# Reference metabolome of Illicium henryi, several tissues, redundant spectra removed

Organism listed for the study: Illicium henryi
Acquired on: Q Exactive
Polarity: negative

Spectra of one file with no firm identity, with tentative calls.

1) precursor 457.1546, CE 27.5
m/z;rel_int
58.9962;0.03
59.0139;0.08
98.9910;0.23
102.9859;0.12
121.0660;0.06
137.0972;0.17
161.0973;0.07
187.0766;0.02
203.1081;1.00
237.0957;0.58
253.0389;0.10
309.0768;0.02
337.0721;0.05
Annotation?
Ranked ion formulas (unconfirmed): C22H25N4O5S- (score 0.53, explains 93%); C21H29O9S- (score 0.12, explains 93%). If right, neutral C22H26N4O5S, [M-H]-. If C22H25N4O5S-: fragment formulas: 237.0957 C13H17O2S-, 203.1081 C13H15O2-, 161.0973 C11H13O-, 137.0972 C9H13O-, 121.0660 C8H9O-, 102.9859 C3H3O2S-, 98.9910 C4H3OS-, 59.0139 C2H3O2-.

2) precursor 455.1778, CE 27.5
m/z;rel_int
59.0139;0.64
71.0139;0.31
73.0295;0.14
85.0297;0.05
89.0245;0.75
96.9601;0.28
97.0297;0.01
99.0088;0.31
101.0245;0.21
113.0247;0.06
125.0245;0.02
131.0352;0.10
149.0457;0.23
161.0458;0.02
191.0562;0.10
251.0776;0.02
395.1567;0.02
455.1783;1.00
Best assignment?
Likely formula C18H32O13 ([M-H]-, ion C18H31O13-).
Fragment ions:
59.0139 = C2H3O2-
71.0139 = C3H3O2-
73.0295 = C3H5O2-
85.0297 = C4H5O2-
89.0245 = C3H5O3-
99.0088 = C4H3O3-
101.0245 = C4H5O3-
113.0247 = C5H5O3-
131.0352 = C5H7O4-
149.0457 = C5H9O5-
191.0562 = C7H11O6-
455.1783 = C18H31O13- (precursor)

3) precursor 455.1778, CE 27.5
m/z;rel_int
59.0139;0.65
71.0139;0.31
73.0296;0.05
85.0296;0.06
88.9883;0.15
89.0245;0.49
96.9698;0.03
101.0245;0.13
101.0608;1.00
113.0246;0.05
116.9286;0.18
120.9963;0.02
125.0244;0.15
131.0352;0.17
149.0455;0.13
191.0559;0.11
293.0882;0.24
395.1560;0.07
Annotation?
Likely formula C16H28O11 ([M+CH3COO]-, ion C18H31O13-).
Fragment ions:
59.0139 = C2H3O2-
71.0139 = C3H3O2-
73.0296 = C3H5O2-
85.0296 = C4H5O2-
88.9883 = C2HO4-
89.0245 = C3H5O3-
101.0245 = C4H5O3-
101.0608 = C5H9O2-
113.0246 = C5H5O3-
125.0244 = C6H5O3-
131.0352 = C5H7O4-
149.0455 = C5H9O5-
191.0559 = C7H11O6-
293.0882 = C11H17O9-
395.1560 = C16H27O11- (C2H4O2 lost)

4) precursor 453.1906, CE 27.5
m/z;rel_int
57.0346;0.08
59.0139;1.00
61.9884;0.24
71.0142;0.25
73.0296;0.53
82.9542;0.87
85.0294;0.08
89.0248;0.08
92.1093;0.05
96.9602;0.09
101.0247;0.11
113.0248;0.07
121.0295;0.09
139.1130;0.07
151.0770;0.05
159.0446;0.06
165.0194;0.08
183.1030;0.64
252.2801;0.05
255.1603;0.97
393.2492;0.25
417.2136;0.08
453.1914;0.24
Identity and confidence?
Fragments with one fitting formula: 151.0770 C9H11O2-, 139.1130 C9H15O-, 113.0248 C5H5O3-, 101.0247 C4H5O3-, 89.0248 C3H5O3-, 85.0294 C4H5O2-, 73.0296 C3H5O2-, 71.0142 C3H3O2-, 59.0139 C2H3O2-, 57.0346 C3H5O-.

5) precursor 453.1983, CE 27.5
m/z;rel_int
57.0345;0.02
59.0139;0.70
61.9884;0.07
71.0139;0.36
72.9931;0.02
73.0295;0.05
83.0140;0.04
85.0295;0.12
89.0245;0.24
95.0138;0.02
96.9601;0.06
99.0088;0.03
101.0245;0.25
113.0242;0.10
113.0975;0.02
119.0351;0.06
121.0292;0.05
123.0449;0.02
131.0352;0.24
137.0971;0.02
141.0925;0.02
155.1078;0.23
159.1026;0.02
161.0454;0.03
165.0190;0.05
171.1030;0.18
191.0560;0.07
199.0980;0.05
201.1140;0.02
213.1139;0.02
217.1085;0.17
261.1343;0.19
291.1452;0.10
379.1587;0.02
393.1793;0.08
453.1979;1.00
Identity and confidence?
Tentatively 3-Hexenylvicianoside, CCC=CCCOC1OC(COC2OCC(O)C(O)C2O)C(O)C(O)C1O or a related isomer (C17H30O10, [M+CH3COO]-). Class: Fatty Acyls.
Fragment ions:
59.0139 = C2H3O2-
71.0139 = C3H3O2-
73.0295 = C3H5O2-
83.0140 = C4H3O2-
85.0295 = C4H5O2-
89.0245 = C3H5O3-
101.0245 = C4H5O3-
113.0242 = C5H5O3-
119.0351 = C4H7O4-
121.0292 = C7H5O2-
131.0352 = C5H7O4-
155.1078 = C9H15O2-
165.0190 = C8H5O4-
171.1030 = C9H15O3-
191.0560 = C7H11O6-
199.0980 = C10H15O4-
217.1085 = C10H17O5-
261.1343 = C12H21O6-
291.1452 = C13H23O7-
453.1979 = C19H33O12- (precursor)

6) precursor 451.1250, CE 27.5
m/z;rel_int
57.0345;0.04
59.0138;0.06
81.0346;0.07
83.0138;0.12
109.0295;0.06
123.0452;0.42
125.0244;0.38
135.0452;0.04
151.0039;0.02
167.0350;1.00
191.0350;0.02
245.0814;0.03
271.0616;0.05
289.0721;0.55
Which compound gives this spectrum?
Tentatively Sieboldin, O=C(CCc1ccc(O)c(O)c1)c1c(O)cc(OC2OC(CO)C(O)C(O)C2O)cc1O or a related isomer (C21H24O11, [M-H]-). Class: Flavonoids.
Fragment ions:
59.0138 = C2H3O2-
81.0346 = C5H5O-
83.0138 = C4H3O2-
109.0295 = C6H5O2-
123.0452 = C7H7O2-
125.0244 = C6H5O3-
135.0452 = C8H7O2-
167.0350 = C8H7O4-
271.0616 = C15H11O5-
289.0721 = C15H13O6-

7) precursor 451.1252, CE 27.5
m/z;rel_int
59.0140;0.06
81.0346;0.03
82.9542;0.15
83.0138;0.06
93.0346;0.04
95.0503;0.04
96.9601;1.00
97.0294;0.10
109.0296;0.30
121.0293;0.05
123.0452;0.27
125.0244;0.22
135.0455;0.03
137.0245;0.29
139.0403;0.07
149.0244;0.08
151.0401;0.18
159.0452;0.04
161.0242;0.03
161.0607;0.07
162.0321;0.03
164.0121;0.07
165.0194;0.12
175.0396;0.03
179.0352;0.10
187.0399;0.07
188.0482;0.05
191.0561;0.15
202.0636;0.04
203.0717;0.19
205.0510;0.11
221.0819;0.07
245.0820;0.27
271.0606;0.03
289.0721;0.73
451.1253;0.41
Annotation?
Ion formula C21H23O11-; adduct and structure open. Class: Flavonoids.
Fragment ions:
59.0140 = C2H3O2-
83.0138 = C4H3O2-
95.0503 = C6H7O-
97.0294 = C5H5O2-
109.0296 = C6H5O2-
121.0293 = C7H5O2-
123.0452 = C7H7O2-
125.0244 = C6H5O3-
137.0245 = C7H5O3-
139.0403 = C7H7O3-
149.0244 = C8H5O3-
151.0401 = C8H7O3-
161.0607 = C10H9O2-
165.0194 = C8H5O4-
179.0352 = C9H7O4-
187.0399 = C11H7O3-
191.0561 = C7H11O6-
203.0717 = C12H11O3-
205.0510 = C11H9O4-
221.0819 = C12H13O4-
245.0820 = C14H13O4-
289.0721 = C15H13O6-
451.1253 = C21H23O11- (precursor)

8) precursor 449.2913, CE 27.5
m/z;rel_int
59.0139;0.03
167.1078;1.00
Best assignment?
Ion formula probably C26H41O6-.
Fragment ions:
167.1078 = C10H15O2-

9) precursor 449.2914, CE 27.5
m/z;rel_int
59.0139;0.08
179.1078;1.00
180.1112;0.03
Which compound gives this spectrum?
Ion formula probably C26H41O6-.
Fragment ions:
59.0139 = C2H3O2-
179.1078 = C11H15O2-

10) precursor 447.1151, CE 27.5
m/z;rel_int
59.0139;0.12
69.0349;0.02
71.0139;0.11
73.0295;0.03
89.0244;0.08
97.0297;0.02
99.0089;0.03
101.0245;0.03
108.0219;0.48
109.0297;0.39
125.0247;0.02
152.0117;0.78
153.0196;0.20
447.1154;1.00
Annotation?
Tentatively O=C(O)c1cc(OC2OC(CO)C(O)C(O)C2OC2OCC(O)(CO)C2O)ccc1O or a related isomer (C18H24O13, [M-H]-). Class: Organooxygen compounds.
Candidates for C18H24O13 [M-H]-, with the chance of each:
64% O=C(O)c1cc(OC2OC(CO)C(O)C(O)C2OC2OCC(O)(CO)C2O)ccc1O
36% other
Fragment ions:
59.0139 = C2H3O2-
71.0139 = C3H3O2-
89.0244 = C3H5O3-
108.0219 = C6H4O2-•
109.0297 = C6H5O2-
152.0117 = C7H4O4-•
153.0196 = C7H5O4-
447.1154 = C18H23O13- (precursor)

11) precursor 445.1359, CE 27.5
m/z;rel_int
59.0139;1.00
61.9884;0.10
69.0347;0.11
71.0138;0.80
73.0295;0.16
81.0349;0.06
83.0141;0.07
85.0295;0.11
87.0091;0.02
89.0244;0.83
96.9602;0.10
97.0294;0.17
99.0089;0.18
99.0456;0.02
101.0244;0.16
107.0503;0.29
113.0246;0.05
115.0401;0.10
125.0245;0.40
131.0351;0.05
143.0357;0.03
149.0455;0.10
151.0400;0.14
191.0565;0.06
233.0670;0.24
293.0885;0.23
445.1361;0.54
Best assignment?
Tentatively COC(=O)c1ccccc1OC1OC(COC2OCC(O)(CO)C2O)C(O)C(O)C1O or a related isomer (C19H26O12, [M-H]-).
Candidates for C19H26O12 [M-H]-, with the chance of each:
26% COC(=O)c1ccccc1OC1OC(COC2OCC(O)(CO)C2O)C(O)C(O)C1O
9% Gaultherin, COC(=O)c1ccccc1OC1OC(COC2OCC(O)C(O)C2O)C(O)C(O)C1O
65% other
Fragment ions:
59.0139 = C2H3O2-
69.0347 = C4H5O-
71.0138 = C3H3O2-
73.0295 = C3H5O2-
81.0349 = C5H5O-
83.0141 = C4H3O2-
85.0295 = C4H5O2-
89.0244 = C3H5O3-
97.0294 = C5H5O2-
99.0089 = C4H3O3-
101.0244 = C4H5O3-
107.0503 = C7H7O-
113.0246 = C5H5O3-
115.0401 = C5H7O3-
125.0245 = C6H5O3-
131.0351 = C5H7O4-
149.0455 = C5H9O5-
151.0400 = C8H7O3-
191.0565 = C7H11O6-
233.0670 = C9H13O7-
293.0885 = C11H17O9-
445.1361 = C19H25O12- (precursor)

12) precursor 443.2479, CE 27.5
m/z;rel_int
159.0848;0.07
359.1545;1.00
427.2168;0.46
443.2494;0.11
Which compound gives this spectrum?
Ranked ion formulas (unconfirmed): C23H39O6S- (score 0.52, explains 77%); C24H35N4O2S- (score 0.08, explains 76%). If right, neutral C23H40O6S, [M-H]-. If C23H39O6S-: main product ions: 427.2168 C22H35O6S-, 359.1545 C17H27O6S-, 159.0848 C8H15OS-.

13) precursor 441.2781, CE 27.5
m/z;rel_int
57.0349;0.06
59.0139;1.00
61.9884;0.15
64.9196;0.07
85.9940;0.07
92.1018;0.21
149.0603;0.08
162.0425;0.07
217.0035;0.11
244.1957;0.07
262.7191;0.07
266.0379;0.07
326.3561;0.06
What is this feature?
Fragments with one fitting formula: 162.0425 C6H4N5O-, 59.0139 C2H3O2-, 57.0349 C3H5O-.

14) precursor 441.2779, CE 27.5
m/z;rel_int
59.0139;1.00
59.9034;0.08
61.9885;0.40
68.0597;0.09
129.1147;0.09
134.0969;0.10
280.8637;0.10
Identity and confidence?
Fragments with one fitting formula: 129.1147 C5H13N4-, 59.0139 C2H3O2-.

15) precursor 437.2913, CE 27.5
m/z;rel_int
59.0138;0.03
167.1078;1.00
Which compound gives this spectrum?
Ion formula probably C25H41O6-.
Fragment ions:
167.1078 = C10H15O2-

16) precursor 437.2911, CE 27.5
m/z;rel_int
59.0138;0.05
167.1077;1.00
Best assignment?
Ion formula probably C25H41O6-.
Fragment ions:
59.0138 = C2H3O2-
167.1077 = C10H15O2-
